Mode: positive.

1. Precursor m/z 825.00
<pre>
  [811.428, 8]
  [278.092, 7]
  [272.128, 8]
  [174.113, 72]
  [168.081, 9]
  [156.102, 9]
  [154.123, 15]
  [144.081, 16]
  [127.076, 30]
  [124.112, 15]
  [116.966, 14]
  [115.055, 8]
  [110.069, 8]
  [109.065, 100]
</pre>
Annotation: Low-mass fragments fit 174.113 C8H16NO3+, 156.102 C8H14NO2+, 154.123 C9H16NO+, 144.081 C10H10N+, 127.076 C7H11O2+, 124.112 C8H14N+, 115.055 C9H7+, 109.065 C7H9O+. RT 321 s.

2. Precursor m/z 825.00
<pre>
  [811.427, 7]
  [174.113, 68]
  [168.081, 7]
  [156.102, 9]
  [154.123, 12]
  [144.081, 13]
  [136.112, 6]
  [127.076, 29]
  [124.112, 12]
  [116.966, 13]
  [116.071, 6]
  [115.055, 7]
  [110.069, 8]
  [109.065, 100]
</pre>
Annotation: Low-mass fragments fit 174.113 C8H16NO3+, 156.102 C8H14NO2+, 154.123 C9H16NO+, 144.081 C10H10N+, 136.112 C9H14N+, 127.076 C7H11O2+, 124.112 C8H14N+, 116.071 C5H10NO2+, 115.055 C9H7+, 109.065 C7H9O+. RT 321 s.

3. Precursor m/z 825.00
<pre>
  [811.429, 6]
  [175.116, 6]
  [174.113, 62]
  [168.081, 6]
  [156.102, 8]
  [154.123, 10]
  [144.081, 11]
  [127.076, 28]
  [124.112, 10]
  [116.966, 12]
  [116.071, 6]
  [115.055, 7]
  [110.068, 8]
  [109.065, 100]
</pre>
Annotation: Low-mass fragments fit 174.113 C8H16NO3+, 156.102 C8H14NO2+, 154.123 C9H16NO+, 144.081 C10H10N+, 127.076 C7H11O2+, 124.112 C8H14N+, 116.071 C5H10NO2+, 115.055 C9H7+, 109.065 C7H9O+. RT 322 s.

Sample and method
MS platform: Q Exactive HF
Study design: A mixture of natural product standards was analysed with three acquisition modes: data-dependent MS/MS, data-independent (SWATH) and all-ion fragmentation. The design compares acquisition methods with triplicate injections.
Preparation in this study: Natural product mixture at 5 ug/mL; Q Exactive HF; acquisition modes DDA, DIA (SWATH-like) and AIF.
Dose: 5 ug/mL
Material: mixture of natural product standards
Run type: standard
Method: all-ion fragmentation (AIF), Q Exactive HF
Study: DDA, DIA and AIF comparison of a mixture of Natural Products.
